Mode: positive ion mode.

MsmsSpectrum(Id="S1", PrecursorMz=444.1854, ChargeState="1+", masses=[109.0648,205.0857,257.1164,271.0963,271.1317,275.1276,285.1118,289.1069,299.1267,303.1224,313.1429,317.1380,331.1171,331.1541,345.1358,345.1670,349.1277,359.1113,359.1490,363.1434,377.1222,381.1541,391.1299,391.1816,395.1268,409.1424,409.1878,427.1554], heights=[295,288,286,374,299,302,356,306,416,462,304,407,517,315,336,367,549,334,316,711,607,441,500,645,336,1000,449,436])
Fragments with one fitting formula: 109.0648 C7H9O+. Retention time: 333 s.

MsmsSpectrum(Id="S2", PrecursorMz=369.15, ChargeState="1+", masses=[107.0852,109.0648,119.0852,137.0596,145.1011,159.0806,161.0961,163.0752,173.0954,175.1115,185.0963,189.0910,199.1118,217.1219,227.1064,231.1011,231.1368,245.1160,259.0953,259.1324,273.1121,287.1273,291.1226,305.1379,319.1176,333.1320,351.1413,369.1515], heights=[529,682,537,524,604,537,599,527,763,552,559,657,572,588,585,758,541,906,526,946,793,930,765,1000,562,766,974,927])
Probably not a sample metabolite as such: calcium adduct ion, CaC13H31NO6S+. Estimated probability 0.67. Retention time: 328 s.

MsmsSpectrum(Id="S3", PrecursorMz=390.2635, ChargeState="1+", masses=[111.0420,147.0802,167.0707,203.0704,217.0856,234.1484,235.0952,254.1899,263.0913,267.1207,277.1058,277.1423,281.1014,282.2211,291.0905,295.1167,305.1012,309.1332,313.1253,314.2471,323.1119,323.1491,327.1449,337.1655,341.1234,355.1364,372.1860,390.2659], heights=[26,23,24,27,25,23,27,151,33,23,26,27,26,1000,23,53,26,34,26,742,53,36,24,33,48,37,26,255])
No annotation. Retention time: 359 s.

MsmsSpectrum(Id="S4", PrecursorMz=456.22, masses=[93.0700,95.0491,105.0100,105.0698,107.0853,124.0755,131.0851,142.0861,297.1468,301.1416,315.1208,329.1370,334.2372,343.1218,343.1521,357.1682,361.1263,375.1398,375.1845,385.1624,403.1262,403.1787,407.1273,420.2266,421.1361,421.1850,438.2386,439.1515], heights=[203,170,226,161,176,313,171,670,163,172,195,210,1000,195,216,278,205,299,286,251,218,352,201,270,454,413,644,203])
Fragments with one fitting formula: 142.0861 C7H12NO2+, 131.0851 C10H11+, 124.0755 C7H10NO+, 107.0853 C8H11+, 105.0698 C8H9+, 95.0491 C6H7O+, 93.0700 C7H9+. Retention time: 344 s.

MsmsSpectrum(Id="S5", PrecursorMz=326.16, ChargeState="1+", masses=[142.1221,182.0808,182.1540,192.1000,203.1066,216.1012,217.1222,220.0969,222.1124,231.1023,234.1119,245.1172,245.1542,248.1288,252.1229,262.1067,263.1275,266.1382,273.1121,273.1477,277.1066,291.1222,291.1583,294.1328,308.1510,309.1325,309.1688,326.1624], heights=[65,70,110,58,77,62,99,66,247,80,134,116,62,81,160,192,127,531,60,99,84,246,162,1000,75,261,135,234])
Fragments with one fitting formula: 142.1221 C8H16NO+. Retention time: 350 s.

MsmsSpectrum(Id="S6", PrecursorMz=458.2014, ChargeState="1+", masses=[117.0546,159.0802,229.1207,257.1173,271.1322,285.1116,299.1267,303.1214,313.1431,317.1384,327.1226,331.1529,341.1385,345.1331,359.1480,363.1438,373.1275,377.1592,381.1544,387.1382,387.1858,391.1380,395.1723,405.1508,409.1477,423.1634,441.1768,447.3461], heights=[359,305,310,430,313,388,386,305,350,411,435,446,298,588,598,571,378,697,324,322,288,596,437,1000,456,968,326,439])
Fragments with one fitting formula: 117.0546 C5H9O3+. Retention time: 334 s.

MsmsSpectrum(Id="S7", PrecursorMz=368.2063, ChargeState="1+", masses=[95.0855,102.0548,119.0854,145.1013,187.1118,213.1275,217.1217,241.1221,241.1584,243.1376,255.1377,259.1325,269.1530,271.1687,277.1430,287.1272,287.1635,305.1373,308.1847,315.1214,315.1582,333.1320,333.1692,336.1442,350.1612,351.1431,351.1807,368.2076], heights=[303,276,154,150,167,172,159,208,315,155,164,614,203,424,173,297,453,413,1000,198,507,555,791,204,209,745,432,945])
Fragments with one fitting formula: 119.0854 C9H11+, 102.0548 C4H8NO2+, 95.0855 C7H11+. Retention time: 348 s.

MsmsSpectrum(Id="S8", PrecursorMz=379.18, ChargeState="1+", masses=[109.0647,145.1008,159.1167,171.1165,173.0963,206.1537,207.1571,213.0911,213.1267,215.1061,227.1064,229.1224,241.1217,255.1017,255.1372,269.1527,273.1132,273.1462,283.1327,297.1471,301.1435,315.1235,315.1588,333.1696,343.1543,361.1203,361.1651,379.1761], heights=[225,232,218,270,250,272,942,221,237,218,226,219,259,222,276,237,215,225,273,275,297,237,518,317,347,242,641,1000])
Fragments with one fitting formula: 171.1165 C13H15+, 159.1167 C12H15+, 109.0647 C7H9O+. Retention time: 336 s.

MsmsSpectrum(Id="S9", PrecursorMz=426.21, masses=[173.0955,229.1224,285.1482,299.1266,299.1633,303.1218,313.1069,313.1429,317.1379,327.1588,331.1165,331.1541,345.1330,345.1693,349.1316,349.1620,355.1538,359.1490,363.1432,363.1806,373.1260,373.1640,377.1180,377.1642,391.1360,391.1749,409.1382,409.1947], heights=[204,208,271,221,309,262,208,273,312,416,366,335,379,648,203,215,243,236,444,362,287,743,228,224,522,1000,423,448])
Not annotated. Retention time: 347 s.

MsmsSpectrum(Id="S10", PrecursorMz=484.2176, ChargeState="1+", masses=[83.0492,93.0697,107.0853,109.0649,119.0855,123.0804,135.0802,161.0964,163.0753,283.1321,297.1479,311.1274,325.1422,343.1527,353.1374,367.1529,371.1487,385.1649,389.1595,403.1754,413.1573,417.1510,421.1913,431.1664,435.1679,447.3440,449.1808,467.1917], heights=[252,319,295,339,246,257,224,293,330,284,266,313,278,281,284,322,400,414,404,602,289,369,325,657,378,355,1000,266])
Fragments with one fitting formula: 135.0802 C9H11O+, 123.0804 C8H11O+, 119.0855 C9H11+, 109.0649 C7H9O+, 107.0853 C8H11+, 93.0697 C7H9+, 83.0492 C5H7O+. Retention time: 352 s.

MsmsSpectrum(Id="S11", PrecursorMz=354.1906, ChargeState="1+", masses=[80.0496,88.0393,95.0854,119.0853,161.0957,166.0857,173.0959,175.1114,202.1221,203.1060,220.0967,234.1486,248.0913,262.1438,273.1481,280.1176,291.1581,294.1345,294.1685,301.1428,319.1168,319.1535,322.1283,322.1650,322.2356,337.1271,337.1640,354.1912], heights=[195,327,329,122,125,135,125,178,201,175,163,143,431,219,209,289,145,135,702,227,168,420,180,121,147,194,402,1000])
Fragments with one fitting formula: 119.0853 C9H11+, 95.0854 C7H11+, 88.0393 C3H6NO2+, 80.0496 C5H6N+. Retention time: 333 s.

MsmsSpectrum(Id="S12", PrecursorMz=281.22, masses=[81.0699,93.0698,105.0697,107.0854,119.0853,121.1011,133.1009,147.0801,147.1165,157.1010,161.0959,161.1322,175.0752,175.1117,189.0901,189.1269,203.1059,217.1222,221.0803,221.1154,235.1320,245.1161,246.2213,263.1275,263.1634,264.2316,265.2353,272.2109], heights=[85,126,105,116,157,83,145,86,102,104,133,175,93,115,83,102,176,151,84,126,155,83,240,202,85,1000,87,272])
Fragments with one fitting formula: 81.0699 C6H9+. Retention time: 341 s.

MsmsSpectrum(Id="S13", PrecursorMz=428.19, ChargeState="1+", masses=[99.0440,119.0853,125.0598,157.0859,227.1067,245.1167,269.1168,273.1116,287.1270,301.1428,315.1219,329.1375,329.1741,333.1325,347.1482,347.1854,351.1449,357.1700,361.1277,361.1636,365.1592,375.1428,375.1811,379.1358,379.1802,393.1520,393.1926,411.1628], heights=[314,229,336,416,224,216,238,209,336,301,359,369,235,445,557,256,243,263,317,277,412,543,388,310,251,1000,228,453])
Fragments with one fitting formula: 157.0859 C8H13O3+, 125.0598 C7H9O2+, 119.0853 C9H11+, 99.0440 C5H7O2+. Retention time: 340 s.

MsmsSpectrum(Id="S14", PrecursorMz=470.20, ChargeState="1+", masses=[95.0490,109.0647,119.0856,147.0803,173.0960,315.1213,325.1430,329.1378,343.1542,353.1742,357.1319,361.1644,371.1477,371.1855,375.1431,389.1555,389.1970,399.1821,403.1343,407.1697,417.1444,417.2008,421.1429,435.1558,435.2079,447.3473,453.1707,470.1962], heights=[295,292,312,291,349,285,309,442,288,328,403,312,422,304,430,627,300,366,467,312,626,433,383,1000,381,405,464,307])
Fragments with one fitting formula: 119.0856 C9H11+, 109.0647 C7H9O+, 95.0490 C6H7O+. Retention time: 360 s.

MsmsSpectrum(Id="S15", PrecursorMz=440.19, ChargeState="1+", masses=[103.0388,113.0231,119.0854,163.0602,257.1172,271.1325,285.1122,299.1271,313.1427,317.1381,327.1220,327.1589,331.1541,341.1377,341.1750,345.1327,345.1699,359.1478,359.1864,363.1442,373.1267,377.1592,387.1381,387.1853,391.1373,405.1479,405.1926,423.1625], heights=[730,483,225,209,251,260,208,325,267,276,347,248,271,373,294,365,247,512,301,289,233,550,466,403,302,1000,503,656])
Fragments with one fitting formula: 163.0602 C6H11O5+, 119.0854 C9H11+, 113.0231 C5H5O3+, 103.0388 C4H7O3+. Possible markers: 163.0602 (hexose oxonium). Retention time: 345 s.

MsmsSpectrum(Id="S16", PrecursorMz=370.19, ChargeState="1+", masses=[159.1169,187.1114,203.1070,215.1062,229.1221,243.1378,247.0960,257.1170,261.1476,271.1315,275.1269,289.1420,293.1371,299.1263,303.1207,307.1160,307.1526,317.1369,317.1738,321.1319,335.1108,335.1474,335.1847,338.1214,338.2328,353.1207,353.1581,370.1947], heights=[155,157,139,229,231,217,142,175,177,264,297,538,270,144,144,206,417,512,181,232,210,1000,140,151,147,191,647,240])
Probably not a sample metabolite as such: calcium adduct ion, CaC17H32NO5+. Estimated probability 0.62. Retention time: 337 s.

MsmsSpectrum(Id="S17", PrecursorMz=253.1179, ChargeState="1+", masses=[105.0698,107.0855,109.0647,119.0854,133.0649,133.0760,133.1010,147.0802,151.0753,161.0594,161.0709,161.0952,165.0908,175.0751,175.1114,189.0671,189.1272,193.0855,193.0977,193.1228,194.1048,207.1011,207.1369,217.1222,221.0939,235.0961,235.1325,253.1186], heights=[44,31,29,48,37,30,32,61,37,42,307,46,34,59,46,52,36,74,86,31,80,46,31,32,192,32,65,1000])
Fragments with one fitting formula: 151.0753 C9H11O2+, 133.0760 C8H9N2+, 119.0854 C9H11+, 109.0647 C7H9O+, 107.0855 C8H11+, 105.0698 C8H9+. Retention time: 336 s.

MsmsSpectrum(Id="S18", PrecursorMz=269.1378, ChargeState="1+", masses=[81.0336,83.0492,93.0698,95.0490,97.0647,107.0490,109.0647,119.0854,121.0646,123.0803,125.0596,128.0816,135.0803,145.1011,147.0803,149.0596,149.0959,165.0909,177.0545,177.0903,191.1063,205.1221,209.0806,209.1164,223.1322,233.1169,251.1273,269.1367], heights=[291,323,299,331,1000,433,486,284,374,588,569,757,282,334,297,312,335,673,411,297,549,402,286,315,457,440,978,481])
Fragments with one fitting formula: 165.0909 C10H13O2+, 128.0816 C5H10N3O+, 125.0596 C7H9O2+, 123.0803 C8H11O+, 121.0646 C8H9O+, 109.0647 C7H9O+, 107.0490 C7H7O+, 97.0647 C6H9O+. Retention time: 339 s.

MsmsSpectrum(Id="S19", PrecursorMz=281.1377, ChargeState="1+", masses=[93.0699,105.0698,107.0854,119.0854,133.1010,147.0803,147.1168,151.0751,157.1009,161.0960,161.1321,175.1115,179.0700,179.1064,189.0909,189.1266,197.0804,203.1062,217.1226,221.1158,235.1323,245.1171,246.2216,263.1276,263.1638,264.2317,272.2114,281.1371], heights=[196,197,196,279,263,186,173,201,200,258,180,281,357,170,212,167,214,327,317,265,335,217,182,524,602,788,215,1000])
Fragments with one fitting formula: 161.1321 C12H17+, 157.1009 C12H13+, 147.1168 C11H15+, 119.0854 C9H11+, 107.0854 C8H11+, 105.0698 C8H9+, 93.0699 C7H9+. Retention time: 335 s.
